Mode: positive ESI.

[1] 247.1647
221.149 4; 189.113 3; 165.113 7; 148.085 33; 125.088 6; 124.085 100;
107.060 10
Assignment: Best ion formula, uncertain: C12H19N6+. Confidence 0.74. Elutes at 529 s.
Peak formulas, by exact mass: 148.085 C8H10N3+ loss of C4H9N3; 124.085 C6H10N3+; 107.060 C6H7N2+

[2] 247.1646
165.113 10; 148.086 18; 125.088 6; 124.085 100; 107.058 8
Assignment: Best ion formula, uncertain: C12H19N6+. Confidence 0.74. Elutes at 559 s.
Peak formulas, by exact mass: 165.113 C8H13N4+ loss of C4H6N2; 148.086 C8H10N3+ loss of C4H9N3; 124.085 C6H10N3+

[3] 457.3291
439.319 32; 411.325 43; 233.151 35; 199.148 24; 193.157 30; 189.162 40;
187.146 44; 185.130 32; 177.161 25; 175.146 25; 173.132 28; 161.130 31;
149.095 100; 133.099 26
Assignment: Likely formula C29H44O4 ([M+H]+, ion C29H45O4+). Confidence 0.85. Elutes at 379 s.
Peak formulas, by exact mass: 439.319 C29H43O3+ loss of H2O; 233.151 C15H21O2+; 193.157 C13H21O+; 189.162 C14H21+; 187.146 C14H19+; 185.130 C14H17+; 177.161 C13H21+; 175.146 C13H19+; 161.130 C12H17+; 149.095 C10H13O+; 133.099 C10H13+
Structure candidates for C29H44O4 [M+H]+, most likely first: 30-Norhederagenin, C=C1CCC2(C(=O)O)CCC3(C)C(=CCC4C5(C)CCC(O)C(C)(CO)C5CCC43C)C2C1 (11%); CC(C)=CCCC1=C2C(CC3(C)C2CC(O)C2C4(C)CCC(O)C(C)C4CCC23C)OC1=O (4%); not listed (85%)

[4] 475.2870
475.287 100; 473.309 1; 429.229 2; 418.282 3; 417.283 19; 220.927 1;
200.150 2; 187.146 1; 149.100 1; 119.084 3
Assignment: Likely formula C22H44O9 ([M+Na]+, ion C22H44NaO9+). This scan alone may not settle the call. Confidence 0.76. Elutes at 350 s.
Peak formulas, by exact mass: 475.287 C22H44NaO9+ (precursor); 417.283 C22H41O7+ loss of H3NaO2; 187.146 C14H19+; 119.084 C9H11+
Structure candidates for C22H44O9 [M+Na]+, most likely first: CCCCCCCCOCCOCCOCCOCCOCCOCCOCC(=O)O (33%); not listed (67%)

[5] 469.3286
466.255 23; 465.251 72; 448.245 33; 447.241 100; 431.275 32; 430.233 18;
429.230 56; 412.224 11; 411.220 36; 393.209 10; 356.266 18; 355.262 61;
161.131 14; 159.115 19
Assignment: Fragments with one fitting formula: 161.131 C12H17+, 159.115 C12H15+. Elutes at 287 s.

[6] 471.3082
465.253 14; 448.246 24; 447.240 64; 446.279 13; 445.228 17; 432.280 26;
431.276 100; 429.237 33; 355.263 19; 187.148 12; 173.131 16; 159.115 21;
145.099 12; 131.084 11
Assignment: Best ion formula, uncertain: C29H43O5+. This scan alone may not settle the call. Elutes at 296 s.

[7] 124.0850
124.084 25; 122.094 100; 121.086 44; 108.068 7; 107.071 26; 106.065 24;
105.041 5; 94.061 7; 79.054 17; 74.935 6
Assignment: Fragments with one fitting formula: 79.054 C6H7+. Elutes at 604 s.

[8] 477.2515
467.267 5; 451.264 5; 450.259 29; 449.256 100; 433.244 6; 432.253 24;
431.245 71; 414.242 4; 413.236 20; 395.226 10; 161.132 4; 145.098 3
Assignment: Precursor loses CO to 449.256, CH2O2 to 431.245, CH2O2 + H2O to 413.236. Elutes at 322 s.

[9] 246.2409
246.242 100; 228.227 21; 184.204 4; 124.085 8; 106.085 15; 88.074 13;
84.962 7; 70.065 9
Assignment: Composition C14H32NO2+; not identified further. Confidence 1.00. Elutes at 272 s.
Peak formulas, by exact mass: 246.242 C14H32NO2+ (precursor); 184.204 C12H26N+ loss of C2H6O2

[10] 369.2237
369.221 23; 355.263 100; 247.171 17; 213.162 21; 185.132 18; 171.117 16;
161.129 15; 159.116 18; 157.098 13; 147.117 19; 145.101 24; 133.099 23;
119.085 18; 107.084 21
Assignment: Fragments with one fitting formula: 159.116 C12H15+, 147.117 C11H15+, 145.101 C11H13+, 119.085 C9H11+, 107.084 C8H11+. Elutes at 273 s.

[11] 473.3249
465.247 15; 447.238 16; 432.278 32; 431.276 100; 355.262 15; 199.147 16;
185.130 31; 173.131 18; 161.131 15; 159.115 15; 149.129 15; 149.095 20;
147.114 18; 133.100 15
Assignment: Best ion formula, uncertain: C29H45O5+. Confidence 0.54. Elutes at 310 s.
Peak formulas, by exact mass: 431.276 C26H39O5+ loss of C3H6; 355.262 C24H35O2+; 199.147 C15H19+; 185.130 C14H17+; 173.131 C13H17+; 161.131 C12H17+; 159.115 C12H15+; 149.095 C10H13O+; 147.114 C11H15+; 133.100 C10H13+

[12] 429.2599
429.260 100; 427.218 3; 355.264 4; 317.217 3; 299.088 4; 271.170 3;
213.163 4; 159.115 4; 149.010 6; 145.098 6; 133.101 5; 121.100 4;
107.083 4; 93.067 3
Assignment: Best ion formula, uncertain: C24H38NaO5+. This scan alone may not settle the call. Confidence 0.81. Elutes at 296 s.
Peak formulas, by exact mass: 429.260 C24H38NaO5+ (precursor); 213.163 C16H21+; 159.115 C12H15+; 133.101 C10H13+; 121.100 C9H13+

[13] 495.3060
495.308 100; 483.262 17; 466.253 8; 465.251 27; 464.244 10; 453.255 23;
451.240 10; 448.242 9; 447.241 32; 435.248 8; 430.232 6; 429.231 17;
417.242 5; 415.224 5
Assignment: Precursor loses C3H6 to 453.255. Elutes at 310 s.

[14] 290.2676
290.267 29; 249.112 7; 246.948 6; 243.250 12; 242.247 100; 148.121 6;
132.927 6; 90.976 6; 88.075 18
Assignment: Best ion formula, uncertain: C16H36NO3+. This spectrum alone may not be enough to confirm it. Confidence 0.53. Elutes at 318 s.
Peak formulas, by exact mass: 290.267 C16H36NO3+ (precursor); 242.247 C15H32NO+ loss of CH4O2; 88.075 C4H10NO+
Structure candidates for C16H35NO3 [M+H]+, most likely first: 2-[decyl-[2-(2-hydroxyethoxy)ethyl]amino]ethanol, CCCCCCCCCCN(CCO)CCOCCO (33%); not listed (67%)

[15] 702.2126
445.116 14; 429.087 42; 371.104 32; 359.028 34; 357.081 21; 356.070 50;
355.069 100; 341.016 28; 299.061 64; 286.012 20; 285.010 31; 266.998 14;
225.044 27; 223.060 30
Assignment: Reads as siloxane background ion. Confidence 0.95. Elutes at 571 s.

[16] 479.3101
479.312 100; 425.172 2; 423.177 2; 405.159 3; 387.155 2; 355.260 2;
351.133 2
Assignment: Composition C29H44NaO4+; not identified further. Another ion of the same compound would help confirm this. Elutes at 379 s.

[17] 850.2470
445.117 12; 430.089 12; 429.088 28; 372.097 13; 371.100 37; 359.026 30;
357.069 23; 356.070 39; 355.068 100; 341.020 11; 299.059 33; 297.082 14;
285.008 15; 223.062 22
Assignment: Reads as siloxane background ion. Confidence 0.95. Elutes at 625 s.

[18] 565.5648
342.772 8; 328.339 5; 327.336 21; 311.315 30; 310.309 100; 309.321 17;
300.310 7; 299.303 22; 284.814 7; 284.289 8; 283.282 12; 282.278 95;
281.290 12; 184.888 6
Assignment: [M+H]+ of C36H72N2O2; probably N-[2-(hexadecanoylamino)ethyl]octadecanamide, CCCCCCCCCCCCCCCCCC(=O)NCCNC(=O)CCCCCCCCCCCCCCC or a near isomer. Class: Fatty Acyls. Confidence 0.73. Elutes at 582 s.
Peak formulas, by exact mass: 327.336 C20H43N2O+; 310.309 C20H40NO+; 309.321 C20H41N2+; 299.303 C18H39N2O+; 282.278 C18H36NO+; 281.290 C18H37N2+
Structure candidates for C36H72N2O2 [M+H]+, most likely first: N-[2-(hexadecanoylamino)ethyl]octadecanamide, CCCCCCCCCCCCCCCCCC(=O)NCCNC(=O)CCCCCCCCCCCCCCC (73%); not listed (27%)

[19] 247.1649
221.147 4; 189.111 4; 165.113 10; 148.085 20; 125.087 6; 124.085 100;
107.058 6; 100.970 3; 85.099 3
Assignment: Best ion formula, uncertain: C12H19N6+. Confidence 0.74. Elutes at 498 s.
Peak formulas, by exact mass: 189.111 C10H13N4+ loss of C2H6N2; 165.113 C8H13N4+ loss of C4H6N2; 148.085 C8H10N3+ loss of C4H9N3; 124.085 C6H10N3+; 107.058 C6H7N2+

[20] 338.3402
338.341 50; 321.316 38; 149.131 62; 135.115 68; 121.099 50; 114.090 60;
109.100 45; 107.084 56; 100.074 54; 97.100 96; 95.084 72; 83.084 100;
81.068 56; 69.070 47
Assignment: Likely formula C22H43NO ([M+H]+, ion C22H44NO+). Class: Fatty Acyls. Confidence 0.96. Elutes at 612 s.
Peak formulas, by exact mass: 338.341 C22H44NO+ (precursor); 149.131 C11H17+; 135.115 C10H15+; 114.090 C6H12NO+; 109.100 C8H13+; 107.084 C8H11+; 100.074 C5H10NO+; 97.100 C7H13+; 95.084 C7H11+; 83.084 C6H11+; 81.068 C6H9+; 69.070 C5H9+

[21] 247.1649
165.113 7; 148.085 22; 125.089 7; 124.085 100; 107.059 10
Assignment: Best ion formula, uncertain: C12H19N6+. Confidence 0.74. Elutes at 590 s.
Peak formulas, by exact mass: 165.113 C8H13N4+ loss of C4H6N2; 148.085 C8H10N3+ loss of C4H9N3; 124.085 C6H10N3+; 107.059 C6H7N2+

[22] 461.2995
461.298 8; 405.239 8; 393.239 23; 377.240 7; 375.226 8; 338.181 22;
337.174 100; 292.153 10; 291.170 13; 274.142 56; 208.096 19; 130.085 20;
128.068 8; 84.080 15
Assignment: Likely formula C26H40N2O5 ([M+H]+, ion C26H41N2O5+). Confidence 0.85. Elutes at 297 s.
Peak formulas, by exact mass: 461.298 C26H41N2O5+ (precursor); 377.240 C21H33N2O4+ loss of C5H8O; 338.181 C17H26N2O5+•; 337.174 C17H25N2O5+; 292.153 C16H22NO4+; 274.142 C16H20NO3+; 208.096 C11H14NO3+; 130.085 C6H12NO2+; 128.068 C6H10NO2+; 84.080 C5H10N+

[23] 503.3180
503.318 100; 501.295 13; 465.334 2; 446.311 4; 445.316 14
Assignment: Best ion formula, uncertain: C24H48NaO9+. This scan alone may not settle the call. Elutes at 396 s.

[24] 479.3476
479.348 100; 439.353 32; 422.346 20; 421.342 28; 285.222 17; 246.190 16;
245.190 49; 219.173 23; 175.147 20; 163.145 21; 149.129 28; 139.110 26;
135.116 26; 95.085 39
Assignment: Fragments with one fitting formula: 135.116 C10H15+, 95.085 C7H11+. Elutes at 447 s.

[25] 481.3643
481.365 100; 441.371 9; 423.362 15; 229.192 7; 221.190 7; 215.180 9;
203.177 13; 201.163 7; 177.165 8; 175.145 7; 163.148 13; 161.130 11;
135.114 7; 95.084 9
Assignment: Fragments with one fitting formula: 95.084 C7H11+. Elutes at 436 s.

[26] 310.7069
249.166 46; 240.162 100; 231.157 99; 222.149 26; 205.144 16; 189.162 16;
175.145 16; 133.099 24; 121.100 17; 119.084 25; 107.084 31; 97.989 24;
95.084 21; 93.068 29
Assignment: Fragments with one fitting formula: 95.084 C7H11+. Elutes at 437 s.

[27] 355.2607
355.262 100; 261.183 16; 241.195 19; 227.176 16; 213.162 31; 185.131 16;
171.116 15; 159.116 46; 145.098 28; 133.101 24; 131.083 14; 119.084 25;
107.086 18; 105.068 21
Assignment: Likely formula C24H38O4 ([M+H-2H2O]+, ion C24H35O2+). Class: Steroids and steroid derivatives. Confidence 0.90. Elutes at 273 s.
Peak formulas, by exact mass: 355.262 C24H35O2+ (precursor); 261.183 C17H25O2+ loss of C7H10; 227.176 C17H23+; 213.162 C16H21+; 185.131 C14H17+; 171.116 C13H15+; 159.116 C12H15+; 133.101 C10H13+; 131.083 C10H11+; 119.084 C9H11+; 105.068 C8H9+
Structure candidates for C24H38O4 [M+H-2H2O]+, most likely first: Apocholic acid, CC(CCC(=O)O)C1CCC2=C3CCC4CC(O)CCC4(C)C3CC(O)C21C (30%); CC(CCC(=O)O)C1CCC2C3C(O)CC4CCC=CC4(C)C3CC(O)C12C (22%); not listed (48%)

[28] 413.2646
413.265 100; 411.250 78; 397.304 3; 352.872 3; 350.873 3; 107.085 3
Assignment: Best ion formula, uncertain: C24H38NaO4+. This scan alone may not settle the call. Elutes at 343 s.

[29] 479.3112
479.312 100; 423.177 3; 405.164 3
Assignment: Composition C29H44NaO4+; not identified further. Another ion of the same compound would help confirm this. Elutes at 381 s.

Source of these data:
Organism or sample type: Mus musculus
Instrument: maXis
Study design: Tyrosine hydroxylase (TH)-expressing gut-associated neurons in mice were chemogenetically activated with an excitatory DREADD and C21, compared with control virus mice. Fecal samples were collected before and during treatment, and cecal contents at the end, for untargeted metabolomics.
Material: feces
Treatment: activating DREADD virus with C21
Genotype: TH-Cre
Time: day 5 of C21
Accession: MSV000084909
